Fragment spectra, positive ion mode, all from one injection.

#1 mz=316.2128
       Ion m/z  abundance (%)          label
        84.079              2
       102.091             47     C5H12NO+
       103.094              3
       115.041              2
       123.117              6       C9H15+
       128.110              3
       133.049              2
       149.063              4
       184.169              3    C11H22NO+
       316.213            100 C16H30NO5+ (precursor)
Annotation?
Likely formula C16H29NO5 ([M+H]+, ion C16H30NO5+). A better scan would help confirm this. Estimated probability 0.83. It comes off at 2.2 min.
Candidates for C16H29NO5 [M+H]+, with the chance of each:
- 0.17 COC(=O)CCC(=O)OCCN1C(C)(C)CC(O)CC1(C)C
- 0.04 COC(=O)CCC(=O)OC1CC(C)(C)N(CCO)C(C)(C)C1 (in silico)
- 0.79 something else

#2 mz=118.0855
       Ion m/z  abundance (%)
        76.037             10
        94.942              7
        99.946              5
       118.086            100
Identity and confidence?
Ion formula probably C5H12NO2+. A better scan would help confirm this. It comes off at 2.2 min.

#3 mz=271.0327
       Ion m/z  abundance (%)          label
        92.049             11 C6H6N+ (piece *c1ccc(N)cc1)
       108.040             11
       127.075              5
       135.000              6
       156.012            100 C6H6NO2S+ (piece *S(=O)(=O)c1ccc(N)cc1)
       157.013             16
       177.982              6
       183.067              5
       269.178             15
       271.033             30 C9H11N4O2S2+ (precursor)
Annotation?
Best structure, with high confidence: sulfamethizole, Cc1nnc(NS(=O)(=O)c2ccc(N)cc2)s1 (C9H10N4O2S2, [M+H]+). Class: Benzene and substituted derivatives. A better scan would help confirm this. Estimated probability 0.93. It comes off at 2.4 min.
Candidates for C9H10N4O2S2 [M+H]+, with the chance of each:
- 0.93 sulfamethizole, Cc1nnc(NS(=O)(=O)c2ccc(N)cc2)s1
- 0.07 something else

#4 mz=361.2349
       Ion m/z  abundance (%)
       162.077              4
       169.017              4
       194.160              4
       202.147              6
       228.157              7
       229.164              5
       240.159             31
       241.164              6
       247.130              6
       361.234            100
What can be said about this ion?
Unassigned. It comes off at 2.5 min.

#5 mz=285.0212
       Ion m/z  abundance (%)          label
        92.049             11 C6H6N+ (piece *c1ccc(N)cc1)
       108.044             10      C6H6NO+
       130.020              2
       156.012            100 C6H6NO2S+ (piece *S(=O)(=O)c1ccc(N)cc1)
       157.013              2
       158.004              3
       201.188              2
       240.996              3
       259.128              2
       285.022             33 C10H10ClN4O2S+ (precursor)
What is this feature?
[M+H]+ of C10H9ClN4O2S, probably Sulfachloropyridazine, Nc1ccc(S(=O)(=O)Nc2ccc(Cl)nn2)cc1. Class: Benzene and substituted derivatives. Estimated probability 0.87. It comes off at 2.5 min.
Candidates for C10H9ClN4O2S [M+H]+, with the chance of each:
- 0.87 Sulfachloropyridazine, Nc1ccc(S(=O)(=O)Nc2ccc(Cl)nn2)cc1
- 0.04 Sulfaclozine, Nc1ccc(S(=O)(=O)Nc2cncc(Cl)n2)cc1
- 0.09 something else

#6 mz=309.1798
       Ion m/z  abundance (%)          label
       126.075              6
       126.092             27
       184.090              5
       212.109              5
       220.141              5
       266.993              5
       291.171            100 C16H23N2O3+ (H2O lost)
       292.175             25
       307.210              7
       309.181             18 C16H25N2O4+ (precursor)
Best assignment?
Likely formula C16H24N2O4 ([M+H]+, ion C16H25N2O4+). A better scan would help confirm this. Estimated probability 0.76. It comes off at 2.7 min.

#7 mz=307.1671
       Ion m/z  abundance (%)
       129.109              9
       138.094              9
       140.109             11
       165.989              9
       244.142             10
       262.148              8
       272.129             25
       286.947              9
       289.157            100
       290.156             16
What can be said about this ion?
Ion formula probably C16H23N2O4+. A better scan would help confirm this. It comes off at 2.8 min.

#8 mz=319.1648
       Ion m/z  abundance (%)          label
       134.058             18
       148.075             37     C9H10NO+
       166.086            100    C9H12NO2+
       167.088             31
       194.082             68   C10H12NO3+
       273.156             39
       278.086             28
       291.168             37 C16H23N2O3+ (CO lost)
       301.155             70 C17H21N2O3+ (H2O lost)
       319.162             15 C17H23N2O4+ (precursor)
Which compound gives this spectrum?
Likely formula C17H22N2O4 ([M+H]+, ion C17H23N2O4+). Estimated probability 0.80. It comes off at 2.8 min.
Candidates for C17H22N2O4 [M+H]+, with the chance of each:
- 0.34 CCc1c(Cc2[nH]c(C(=O)O)c(C)c2CC)[nH]c(C(=O)O)c1C
- 0.66 something else

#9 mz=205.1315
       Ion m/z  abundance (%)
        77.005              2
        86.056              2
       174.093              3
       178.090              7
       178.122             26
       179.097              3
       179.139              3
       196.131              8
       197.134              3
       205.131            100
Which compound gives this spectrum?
Ion formula C10H18N2NaO+; adduct and structure open. A better scan would help confirm this. It comes off at 2.8 min.

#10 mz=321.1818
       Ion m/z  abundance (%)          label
       108.083             45
       126.091             62     C7H12NO+
       136.074             55
       150.091             95     C9H12NO+
       168.101            100    C9H14NO2+
       178.087             68   C10H12NO2+
       196.099             34
       275.179             59
       303.174             42
       321.184             32 C17H25N2O4+ (precursor)
Annotation?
Likely formula C17H24N2O4 ([M+H]+, ion C17H25N2O4+). A better scan would help confirm this. Estimated probability 0.90. It comes off at 2.8 min.

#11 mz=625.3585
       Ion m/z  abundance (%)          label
       212.133             24
       269.124             33  C11H17N4O4+
       301.145             24
       343.182             29   C23H23N2O+
       344.178             69
       466.235             33
       468.248            100  C26H34N3O5+
       591.316             34 C33H43N4O6+ (CH6O lost)
       593.333             77 C33H45N4O6+ (CH4O lost)
       622.020             45
Best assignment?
Likely formula C34H48N4O7 ([M+H]+, ion C34H49N4O7+). A better scan would help confirm this. Estimated probability 0.87. It comes off at 2.9 min.

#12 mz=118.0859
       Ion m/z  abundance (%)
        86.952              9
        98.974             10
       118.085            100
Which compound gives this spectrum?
Ion formula probably C5H12NO2+. A better scan would help confirm this. It comes off at 3.0 min.

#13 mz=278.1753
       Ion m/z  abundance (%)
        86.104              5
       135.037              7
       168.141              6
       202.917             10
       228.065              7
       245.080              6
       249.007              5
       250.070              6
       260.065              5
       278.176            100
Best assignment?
Ion formula probably C16H24NO3+. It comes off at 3.0 min.

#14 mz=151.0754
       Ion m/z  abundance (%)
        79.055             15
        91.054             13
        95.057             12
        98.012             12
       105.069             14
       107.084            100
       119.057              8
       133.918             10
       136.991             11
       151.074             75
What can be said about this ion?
Ion formula C9H11O2+; adduct and structure open. A better scan would help confirm this. It comes off at 3.1 min.

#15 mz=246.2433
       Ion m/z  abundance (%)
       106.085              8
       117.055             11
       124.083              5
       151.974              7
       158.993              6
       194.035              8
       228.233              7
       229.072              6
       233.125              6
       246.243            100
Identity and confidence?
Ion formula C14H32NO2+; adduct and structure open. It comes off at 3.1 min.

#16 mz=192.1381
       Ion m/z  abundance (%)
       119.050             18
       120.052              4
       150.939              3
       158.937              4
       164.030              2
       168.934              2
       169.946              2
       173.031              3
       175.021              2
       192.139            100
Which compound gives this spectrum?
Ion formula C12H18NO+; adduct and structure open. It comes off at 3.3 min.

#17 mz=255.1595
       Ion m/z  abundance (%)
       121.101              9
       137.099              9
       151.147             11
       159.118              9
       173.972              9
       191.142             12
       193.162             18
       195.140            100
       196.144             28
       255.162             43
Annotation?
Ion formula C14H23O4+; adduct and structure open. A better scan would help confirm this. It comes off at 3.4 min.

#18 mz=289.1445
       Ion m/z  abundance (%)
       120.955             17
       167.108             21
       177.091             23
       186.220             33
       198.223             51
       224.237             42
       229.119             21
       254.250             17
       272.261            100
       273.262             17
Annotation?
No confident match or formula. It comes off at 3.7 min.

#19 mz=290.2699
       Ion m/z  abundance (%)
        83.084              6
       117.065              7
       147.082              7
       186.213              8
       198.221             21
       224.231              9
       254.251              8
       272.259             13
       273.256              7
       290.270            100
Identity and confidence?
Likely formula C16H35NO3 ([M+H]+, ion C16H36NO3+). It comes off at 3.7 min.

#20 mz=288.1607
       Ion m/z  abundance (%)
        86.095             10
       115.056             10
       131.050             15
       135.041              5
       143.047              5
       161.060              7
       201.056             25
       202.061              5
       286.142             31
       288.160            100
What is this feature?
Ion formula probably C17H22NO3+. A better scan would help confirm this. It comes off at 3.8 min.

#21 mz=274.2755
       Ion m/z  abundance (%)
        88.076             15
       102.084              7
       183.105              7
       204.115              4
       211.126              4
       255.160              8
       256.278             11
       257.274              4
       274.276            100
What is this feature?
Ion formula C16H36NO2+; adduct and structure open. A better scan would help confirm this. It comes off at 3.8 min.

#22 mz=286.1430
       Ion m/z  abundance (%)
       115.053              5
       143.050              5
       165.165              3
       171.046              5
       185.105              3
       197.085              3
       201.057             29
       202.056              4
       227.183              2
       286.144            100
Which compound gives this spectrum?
Ion formula C17H20NO3+; adduct and structure open. It comes off at 3.8 min.

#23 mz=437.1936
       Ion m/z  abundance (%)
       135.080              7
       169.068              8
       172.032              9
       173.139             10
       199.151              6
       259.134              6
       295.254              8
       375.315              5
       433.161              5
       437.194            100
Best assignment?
Ion formula probably C24H30NaO6+. A better scan would help confirm this. It comes off at 4.0 min.

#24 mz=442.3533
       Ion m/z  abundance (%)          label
       104.071             54    C4H10NO2+
       122.081            100    C4H12NO3+
       154.931             18
       159.125             11
       285.256             20
       303.265             47
       304.277             12    C21H36O+•
       355.152             28
       361.022             12
       442.351             64 C25H48NO5+ (precursor)
Best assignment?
Ion formula probably C25H48NO5+. Estimated probability 0.50. It comes off at 4.5 min.

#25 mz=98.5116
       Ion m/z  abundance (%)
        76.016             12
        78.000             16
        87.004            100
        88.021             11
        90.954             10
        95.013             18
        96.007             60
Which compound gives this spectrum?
Unassigned. It comes off at 4.5 min.

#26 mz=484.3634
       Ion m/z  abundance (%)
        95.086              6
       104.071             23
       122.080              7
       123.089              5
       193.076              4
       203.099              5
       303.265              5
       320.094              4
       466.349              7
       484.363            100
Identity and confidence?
Ion formula probably C27H50NO6+. It comes off at 4.9 min.

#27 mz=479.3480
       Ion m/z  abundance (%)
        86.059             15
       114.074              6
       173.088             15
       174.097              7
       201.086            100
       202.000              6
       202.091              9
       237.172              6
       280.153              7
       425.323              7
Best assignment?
Ion formula probably C30H48NaO3+. A better scan would help confirm this. Some main peaks are unassigned, so the spectrum may be mixed. It comes off at 4.9 min.

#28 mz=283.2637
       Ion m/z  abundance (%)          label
        81.069             26        C6H9+
        83.085             45       C6H11+
        97.064             22       C6H9O+
        97.100             26       C7H13+
       125.096             23      C8H13O+
       135.117             24      C10H15+
       139.111             30      C9H15O+
       149.133             32      C11H17+
       247.244            100
       265.254             75 C18H33O+ (H2O lost)
What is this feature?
Ion formula C18H35O2+; adduct and structure open. Class: Fatty Acyls. Estimated probability 1.00. It comes off at 5.4 min.

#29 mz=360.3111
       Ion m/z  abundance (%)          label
        86.061             13      C4H8NO+
       104.055              8
       104.071             61    C4H10NO2+
       105.073             13
       122.080             41
       157.019              7
       342.302            100 C20H40NO3+ (H2O lost)
       343.303             28
       358.115              7
       360.312            100 C20H42NO4+ (precursor)
Best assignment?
Likely formula C20H41NO4 ([M+H]+, ion C20H42NO4+). A better scan would help confirm this. Estimated probability 0.73. It comes off at 5.6 min.

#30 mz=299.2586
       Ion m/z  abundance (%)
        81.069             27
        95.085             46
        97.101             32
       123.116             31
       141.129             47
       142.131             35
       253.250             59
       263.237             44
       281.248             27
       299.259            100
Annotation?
Mass differences fit H2O to 281.248, 2 H2O to 263.237. Fragments with one fitting formula: 97.101 C7H13+, 95.085 C7H11+, 81.069 C6H9+. It comes off at 5.6 min.

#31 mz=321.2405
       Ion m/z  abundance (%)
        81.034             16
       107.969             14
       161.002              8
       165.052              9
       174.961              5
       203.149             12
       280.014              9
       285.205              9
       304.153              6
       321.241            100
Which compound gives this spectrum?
Ion formula C18H34NaO3+; adduct and structure open. Another ion of the same compound would help confirm this. It comes off at 5.7 min.

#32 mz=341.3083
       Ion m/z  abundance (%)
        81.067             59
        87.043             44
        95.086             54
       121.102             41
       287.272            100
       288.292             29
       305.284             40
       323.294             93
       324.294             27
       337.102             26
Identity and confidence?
Likely formula C21H40O3 ([M+H]+, ion C21H41O3+). It comes off at 5.7 min.

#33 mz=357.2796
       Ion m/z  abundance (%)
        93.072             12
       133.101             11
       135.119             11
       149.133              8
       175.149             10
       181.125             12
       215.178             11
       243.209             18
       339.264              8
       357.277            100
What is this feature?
Ion formula C24H37O2+; adduct and structure open. A better scan would help confirm this. It comes off at 5.7 min.

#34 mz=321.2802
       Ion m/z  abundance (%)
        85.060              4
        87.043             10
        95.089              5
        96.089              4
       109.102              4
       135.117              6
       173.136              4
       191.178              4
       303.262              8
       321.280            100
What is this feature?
Ion formula probably C21H37O2+. It comes off at 5.9 min.
